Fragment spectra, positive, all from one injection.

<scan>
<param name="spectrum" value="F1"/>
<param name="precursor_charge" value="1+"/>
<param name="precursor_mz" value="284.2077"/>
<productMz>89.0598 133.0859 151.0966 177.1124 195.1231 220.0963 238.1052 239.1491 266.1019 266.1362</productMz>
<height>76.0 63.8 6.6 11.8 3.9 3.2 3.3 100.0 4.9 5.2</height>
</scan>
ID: Tentatively 3,6,9,12,15-Pentaoxaheptadecan-1-ol, CCOCCOCCOCCOCCOCCO (C12H26O6, [M+NH4]+). Class: Organooxygen compounds. Confidence 0.54. RT 132 s.
Assigned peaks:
- 89.0598: C4H9O2+
- 133.0859: C6H13O3+
- 151.0966: C6H15O4+
- 239.1491: C10H23O6+ (C2H7N lost)
Possible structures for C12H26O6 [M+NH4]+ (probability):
- 3,6,9,12,15-Pentaoxaheptadecan-1-ol, CCOCCOCCOCCOCCOCCO, p=54%
- something else, p=46%

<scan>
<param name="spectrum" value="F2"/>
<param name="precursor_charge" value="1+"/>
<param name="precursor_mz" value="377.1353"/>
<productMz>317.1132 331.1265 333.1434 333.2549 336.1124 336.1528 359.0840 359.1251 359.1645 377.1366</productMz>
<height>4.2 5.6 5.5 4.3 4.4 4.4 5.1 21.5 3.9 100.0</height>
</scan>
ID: Losses from the precursor: H2O to 359.1251, C2H4O2 to 317.1132. Formula: undetermined. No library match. RT 123 s.

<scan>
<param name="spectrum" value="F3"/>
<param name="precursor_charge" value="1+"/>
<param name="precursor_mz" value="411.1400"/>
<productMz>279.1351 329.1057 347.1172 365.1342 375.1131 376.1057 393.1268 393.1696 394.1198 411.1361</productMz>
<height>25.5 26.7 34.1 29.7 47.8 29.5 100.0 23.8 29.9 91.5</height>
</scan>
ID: Ion formula probably C18H23N2O9+. This scan alone may not settle the call. RT 128 s.

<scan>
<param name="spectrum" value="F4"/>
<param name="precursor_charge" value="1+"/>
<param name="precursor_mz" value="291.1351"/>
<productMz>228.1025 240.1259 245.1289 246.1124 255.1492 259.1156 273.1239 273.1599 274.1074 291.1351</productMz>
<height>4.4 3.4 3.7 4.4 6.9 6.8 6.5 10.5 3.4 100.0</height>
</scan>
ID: Ion formula probably C15H19N2O4+. Confidence 0.65. RT 139 s.
Assigned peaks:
- 228.1025: C14H14NO2+ (CH5NO2 lost)
- 245.1289: C14H17N2O2+ (CH2O2 lost)
- 246.1124: C14H16NO3+ (CH3NO lost)
- 273.1239: C15H17N2O3+ (H2O lost)
- 274.1074: C15H16NO4+ (NH3 lost)
- 291.1351: precursor

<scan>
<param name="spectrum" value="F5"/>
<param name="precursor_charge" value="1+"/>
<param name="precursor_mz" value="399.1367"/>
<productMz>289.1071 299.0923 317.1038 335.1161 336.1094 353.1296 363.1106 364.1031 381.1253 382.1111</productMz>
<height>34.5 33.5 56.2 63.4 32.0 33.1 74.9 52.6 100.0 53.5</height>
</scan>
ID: Losses from the precursor: NH3 to 382.1111, H2O to 381.1253. Formula: undetermined. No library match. RT 134 s.

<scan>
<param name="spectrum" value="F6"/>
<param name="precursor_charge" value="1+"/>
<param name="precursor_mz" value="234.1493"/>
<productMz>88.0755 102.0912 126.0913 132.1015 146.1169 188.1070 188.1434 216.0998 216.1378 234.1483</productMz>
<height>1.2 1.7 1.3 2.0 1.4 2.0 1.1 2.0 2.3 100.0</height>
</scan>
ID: Ion formula probably C14H20NO2+. Confidence 0.52. RT 139 s.
Assigned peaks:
- 88.0755: C4H10NO+
- 102.0912: C5H12NO+
- 126.0913: C7H12NO+
- 132.1015: C6H14NO2+
- 146.1169: C7H16NO2+ (C7H4 lost)
- 188.1070: C12H14NO+ (C2H6O lost)
- 188.1434: C13H18N+ (CH2O2 lost)
- 216.1378: C14H18NO+ (H2O lost)
- 234.1483: precursor

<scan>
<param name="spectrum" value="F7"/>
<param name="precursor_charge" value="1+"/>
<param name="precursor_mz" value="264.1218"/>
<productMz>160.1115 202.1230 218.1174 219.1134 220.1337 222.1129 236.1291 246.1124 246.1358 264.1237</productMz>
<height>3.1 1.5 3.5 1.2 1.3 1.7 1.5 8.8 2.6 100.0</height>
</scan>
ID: Ion C14H18NO4+, likely [M+H]+ of C14H17NO4; structure open. Confidence 0.87. RT 115 s.
Assigned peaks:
- 160.1115: C11H14N+
- 202.1230: C13H16NO+ (CH2O3 lost)
- 218.1174: C13H16NO2+ (CH2O2 lost)
- 220.1337: C13H18NO2+ (CO2 lost)
- 222.1129: C12H16NO3+ (C2H2O lost)
- 246.1124: C14H16NO3+ (H2O lost)
- 264.1237: precursor

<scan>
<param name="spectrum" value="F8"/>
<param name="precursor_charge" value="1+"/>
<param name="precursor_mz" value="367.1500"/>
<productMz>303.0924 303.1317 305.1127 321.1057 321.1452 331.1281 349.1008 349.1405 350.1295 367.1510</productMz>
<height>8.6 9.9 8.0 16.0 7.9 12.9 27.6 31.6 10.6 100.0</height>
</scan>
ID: The ion is C17H23N2O7+. This scan alone may not settle the call. Confidence 0.95. RT 125 s.
Assigned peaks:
- 303.1317: C13H21NO7+•
- 305.1127: C15H17N2O5+ (C2H6O2 lost)
- 321.1452: C16H21N2O5+ (CH2O2 lost)
- 331.1281: C17H19N2O5+ (2 H2O lost)
- 349.1405: C17H21N2O6+ (H2O lost)
- 367.1510: precursor

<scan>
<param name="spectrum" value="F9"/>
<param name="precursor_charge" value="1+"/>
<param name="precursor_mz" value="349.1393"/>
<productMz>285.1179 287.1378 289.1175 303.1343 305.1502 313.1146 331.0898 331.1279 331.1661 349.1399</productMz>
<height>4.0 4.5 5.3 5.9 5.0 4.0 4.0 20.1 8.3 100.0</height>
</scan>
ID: Ion C17H21N2O6+, likely [M+H]+ of C17H20N2O6; structure open. Confidence 0.74. RT 141 s.
Assigned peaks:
- 289.1175: C15H17N2O4+ (C2H4O2 lost)
- 303.1343: C16H19N2O4+ (CH2O2 lost)
- 305.1502: C16H21N2O4+ (CO2 lost)
- 331.1279: C17H19N2O5+ (H2O lost)
- 349.1399: precursor

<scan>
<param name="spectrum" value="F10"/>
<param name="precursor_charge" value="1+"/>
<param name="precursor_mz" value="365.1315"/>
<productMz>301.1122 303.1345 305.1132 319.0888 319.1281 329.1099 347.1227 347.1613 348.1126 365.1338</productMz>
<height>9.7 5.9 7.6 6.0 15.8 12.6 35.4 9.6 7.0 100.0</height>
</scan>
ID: Ion formula probably C15H22N2NaO7+. Another ion of the same compound would help confirm this. RT 131 s.

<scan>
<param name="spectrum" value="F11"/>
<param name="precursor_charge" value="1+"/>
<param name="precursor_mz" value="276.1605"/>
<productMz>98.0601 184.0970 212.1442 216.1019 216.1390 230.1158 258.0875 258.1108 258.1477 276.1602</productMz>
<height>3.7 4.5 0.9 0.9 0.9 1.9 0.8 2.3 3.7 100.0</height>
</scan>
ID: Ion C16H22NO3+, likely [M+H]+ of C16H21NO3; structure open. Confidence 0.84. RT 140 s.
Assigned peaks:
- 98.0601: C5H8NO+
- 184.0970: C9H14NO3+ (C7H8 lost)
- 212.1442: C15H18N+ (CH2O2 + H2O lost)
- 216.1019: C13H14NO2+ (C3H8O lost)
- 216.1390: C14H18NO+ (C2H4O2 lost)
- 276.1602: precursor

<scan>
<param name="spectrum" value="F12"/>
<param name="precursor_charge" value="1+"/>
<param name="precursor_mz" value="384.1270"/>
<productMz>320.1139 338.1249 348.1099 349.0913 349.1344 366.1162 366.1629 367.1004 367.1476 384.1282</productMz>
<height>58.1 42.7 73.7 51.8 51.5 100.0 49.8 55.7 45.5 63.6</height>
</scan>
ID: Ion formula probably C17H22NO9+. RT 131 s.

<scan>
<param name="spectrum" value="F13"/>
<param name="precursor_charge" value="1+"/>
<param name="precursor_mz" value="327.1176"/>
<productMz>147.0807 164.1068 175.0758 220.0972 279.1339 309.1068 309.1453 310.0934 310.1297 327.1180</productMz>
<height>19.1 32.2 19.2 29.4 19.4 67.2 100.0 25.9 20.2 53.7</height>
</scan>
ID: The ion is C14H19N2O7+. Confidence 0.95. RT 121 s.
Assigned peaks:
- 147.0807: C10H11O+
- 164.1068: C10H14NO+
- 175.0758: C11H11O2+
- 220.0972: C12H14NO3+
- 327.1180: precursor

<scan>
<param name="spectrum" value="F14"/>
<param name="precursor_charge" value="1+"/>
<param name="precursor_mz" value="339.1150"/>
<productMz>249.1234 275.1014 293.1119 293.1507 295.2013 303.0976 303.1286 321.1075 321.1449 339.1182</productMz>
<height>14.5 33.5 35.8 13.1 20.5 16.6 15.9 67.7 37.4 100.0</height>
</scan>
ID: Reads as calcium adduct ion (CaC7H24N4O7Na+). Confidence 0.51. RT 124 s.

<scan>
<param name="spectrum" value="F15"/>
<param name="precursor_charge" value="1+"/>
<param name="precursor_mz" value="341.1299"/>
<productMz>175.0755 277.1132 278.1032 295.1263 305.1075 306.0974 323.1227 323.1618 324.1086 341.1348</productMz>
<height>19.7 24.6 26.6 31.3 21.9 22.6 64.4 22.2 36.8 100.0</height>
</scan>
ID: Losses from the precursor: CH2O2 + H2O to 277.1132. Formula: undetermined. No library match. RT 138 s.

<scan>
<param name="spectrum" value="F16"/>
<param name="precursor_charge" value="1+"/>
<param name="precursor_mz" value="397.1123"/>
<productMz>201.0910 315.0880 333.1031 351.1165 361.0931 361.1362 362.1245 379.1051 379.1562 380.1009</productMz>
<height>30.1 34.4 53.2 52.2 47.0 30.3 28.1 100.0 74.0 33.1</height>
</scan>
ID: Losses from the precursor: HCl to 361.1362. Formula: undetermined. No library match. RT 127 s.

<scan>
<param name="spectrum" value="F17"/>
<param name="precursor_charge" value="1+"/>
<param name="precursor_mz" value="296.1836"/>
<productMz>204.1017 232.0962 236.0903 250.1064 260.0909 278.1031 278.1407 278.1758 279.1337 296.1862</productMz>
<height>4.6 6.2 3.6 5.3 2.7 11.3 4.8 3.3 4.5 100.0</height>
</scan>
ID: Formula: undetermined. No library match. RT 141 s.

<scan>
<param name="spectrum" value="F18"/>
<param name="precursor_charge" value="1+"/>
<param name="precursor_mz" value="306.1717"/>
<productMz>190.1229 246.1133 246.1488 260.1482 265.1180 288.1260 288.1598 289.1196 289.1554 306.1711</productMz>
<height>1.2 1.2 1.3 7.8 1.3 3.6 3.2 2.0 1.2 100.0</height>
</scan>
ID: Formula: undetermined. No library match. RT 138 s.

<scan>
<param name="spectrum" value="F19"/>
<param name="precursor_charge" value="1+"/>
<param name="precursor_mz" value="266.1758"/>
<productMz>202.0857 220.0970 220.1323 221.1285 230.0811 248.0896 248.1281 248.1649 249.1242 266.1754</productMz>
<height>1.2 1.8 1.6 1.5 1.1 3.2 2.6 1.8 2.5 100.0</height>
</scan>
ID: The ion is C15H24NO3+. RT 133 s.

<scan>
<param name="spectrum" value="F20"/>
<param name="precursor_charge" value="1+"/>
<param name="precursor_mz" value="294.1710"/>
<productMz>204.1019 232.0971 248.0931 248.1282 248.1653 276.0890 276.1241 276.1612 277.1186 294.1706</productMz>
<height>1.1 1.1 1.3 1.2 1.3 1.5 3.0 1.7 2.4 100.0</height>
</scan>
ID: Ion formula probably C16H24NO4+. Confidence 0.66. RT 124 s.
Assigned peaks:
- 204.1019: C12H14NO2+ (C4H10O2 lost)
- 232.0971: C13H14NO3+ (C3H10O lost)
- 248.1282: C14H18NO3+ (C2H6O lost)
- 248.1653: C15H22NO2+ (CH2O2 lost)
- 294.1706: precursor

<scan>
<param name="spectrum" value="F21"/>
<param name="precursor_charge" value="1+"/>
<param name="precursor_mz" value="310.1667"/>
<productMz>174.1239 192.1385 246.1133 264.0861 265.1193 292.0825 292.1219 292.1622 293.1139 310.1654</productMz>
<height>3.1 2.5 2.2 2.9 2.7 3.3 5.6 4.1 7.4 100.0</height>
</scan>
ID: Formula: undetermined. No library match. RT 117 s.

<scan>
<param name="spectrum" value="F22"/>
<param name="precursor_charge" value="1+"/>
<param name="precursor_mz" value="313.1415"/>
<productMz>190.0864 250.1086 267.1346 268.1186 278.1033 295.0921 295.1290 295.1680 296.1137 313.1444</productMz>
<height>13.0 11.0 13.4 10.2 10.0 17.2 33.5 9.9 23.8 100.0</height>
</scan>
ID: Losses from the precursor: H2O + NH3 to 278.1033. Formula: undetermined. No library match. RT 129 s.

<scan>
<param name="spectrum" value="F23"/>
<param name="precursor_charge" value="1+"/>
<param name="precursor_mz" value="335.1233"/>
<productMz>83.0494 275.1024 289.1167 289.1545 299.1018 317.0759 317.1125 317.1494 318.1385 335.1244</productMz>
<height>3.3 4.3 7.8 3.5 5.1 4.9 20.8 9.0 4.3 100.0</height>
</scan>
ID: Ion formula probably C16H19N2O6+. RT 115 s.

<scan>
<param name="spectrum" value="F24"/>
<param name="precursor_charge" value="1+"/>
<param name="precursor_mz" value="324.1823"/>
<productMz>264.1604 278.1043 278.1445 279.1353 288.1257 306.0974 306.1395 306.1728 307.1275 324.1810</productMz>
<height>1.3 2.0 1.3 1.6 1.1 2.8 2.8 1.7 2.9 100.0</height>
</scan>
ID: Losses from the precursor: H2O to 306.1728, C2H4O2 to 264.1604. Formula: undetermined. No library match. RT 122 s.

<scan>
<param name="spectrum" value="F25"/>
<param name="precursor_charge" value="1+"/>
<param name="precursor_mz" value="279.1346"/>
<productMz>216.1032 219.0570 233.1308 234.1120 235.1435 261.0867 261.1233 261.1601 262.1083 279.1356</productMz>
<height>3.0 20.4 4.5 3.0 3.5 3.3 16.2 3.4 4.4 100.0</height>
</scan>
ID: Losses from the precursor: NH3 to 262.1083, H2O to 261.1233. Formula: undetermined. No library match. RT 141 s.

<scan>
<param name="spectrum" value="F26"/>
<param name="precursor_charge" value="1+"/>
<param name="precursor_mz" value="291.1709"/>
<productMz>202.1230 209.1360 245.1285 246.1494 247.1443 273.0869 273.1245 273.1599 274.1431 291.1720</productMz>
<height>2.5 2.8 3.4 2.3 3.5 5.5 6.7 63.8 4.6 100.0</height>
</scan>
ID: [M+H]+ of C16H22N2O3; a weak lead is Procaterol, CCC(NC(C)C)C(O)c1ccc(O)c2nc(O)ccc12 or something close to it. Confidence 0.60. RT 120 s.
Assigned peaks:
- 245.1285: C14H17N2O2+ (C2H6O lost)
- 247.1443: C14H19N2O2+ (C2H4O lost)
- 273.1599: C16H21N2O2+ (H2O lost)
- 274.1431: C16H20NO3+ (NH3 lost)
- 291.1720: precursor
Possible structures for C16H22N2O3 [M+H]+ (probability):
- Procaterol, CCC(NC(C)C)C(O)c1ccc(O)c2nc(O)ccc12, p=37%
- CC1CC23NC4CCN2C(=O)CCC32C(CC(=O)C42)C1O (in silico), p=3%
- something else, p=60%

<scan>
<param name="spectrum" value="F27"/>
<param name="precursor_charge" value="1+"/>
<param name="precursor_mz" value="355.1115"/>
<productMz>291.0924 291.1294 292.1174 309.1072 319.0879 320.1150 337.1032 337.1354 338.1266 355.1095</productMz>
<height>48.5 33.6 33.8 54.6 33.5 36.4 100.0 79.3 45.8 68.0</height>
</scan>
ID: Losses from the precursor: CH2O2 to 309.1072. Formula: undetermined. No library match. RT 113 s.

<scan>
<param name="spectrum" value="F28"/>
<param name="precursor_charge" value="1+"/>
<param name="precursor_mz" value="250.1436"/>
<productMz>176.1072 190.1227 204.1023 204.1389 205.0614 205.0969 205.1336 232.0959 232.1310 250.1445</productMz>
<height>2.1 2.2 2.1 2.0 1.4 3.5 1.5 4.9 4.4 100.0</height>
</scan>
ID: The ion is C14H20NO3+. Confidence 0.99. RT 122 s.
Assigned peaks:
- 176.1072: C11H14NO+ (C3H6O2 lost)
- 190.1227: C12H16NO+ (C2H4O2 lost)
- 204.1023: C12H14NO2+ (C2H6O lost)
- 204.1389: C13H18NO+ (CH2O2 lost)
- 250.1445: precursor

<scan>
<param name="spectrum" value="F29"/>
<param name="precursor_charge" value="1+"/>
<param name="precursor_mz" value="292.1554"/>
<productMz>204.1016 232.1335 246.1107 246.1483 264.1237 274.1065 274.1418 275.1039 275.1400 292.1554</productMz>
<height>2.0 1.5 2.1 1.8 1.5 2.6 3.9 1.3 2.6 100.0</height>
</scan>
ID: Losses from the precursor: C2H4 to 264.1237, C2H4O2 to 232.1335. Formula: undetermined. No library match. RT 137 s.

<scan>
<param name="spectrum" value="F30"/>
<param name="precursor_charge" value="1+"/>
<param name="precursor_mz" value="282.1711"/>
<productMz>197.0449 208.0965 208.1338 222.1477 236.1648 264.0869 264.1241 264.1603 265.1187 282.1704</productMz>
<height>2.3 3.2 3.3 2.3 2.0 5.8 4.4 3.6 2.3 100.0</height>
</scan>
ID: Ion C15H24NO4+, likely [M+H]+ of C15H23NO4; structure open. Confidence 0.74. RT 142 s.
Assigned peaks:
- 208.0965: C11H14NO3+ (C4H10O lost)
- 208.1338: C12H18NO2+ (C3H6O2 lost)
- 236.1648: C14H22NO2+ (CH2O2 lost)
- 264.1603: C15H22NO3+ (H2O lost)
- 282.1704: precursor

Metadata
Source given for the study: environmental samples
Mass spectrometer: Q Exactive
Study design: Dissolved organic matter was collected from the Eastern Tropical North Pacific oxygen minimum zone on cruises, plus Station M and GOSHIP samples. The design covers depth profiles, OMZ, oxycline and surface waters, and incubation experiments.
Extract: solid phase extraction (PPL), methanol
Material: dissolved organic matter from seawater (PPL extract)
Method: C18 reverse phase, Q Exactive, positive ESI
Title: Lab ETNP 2017 and 2018
Keywords: DOM, marine metabolomes
MassIVE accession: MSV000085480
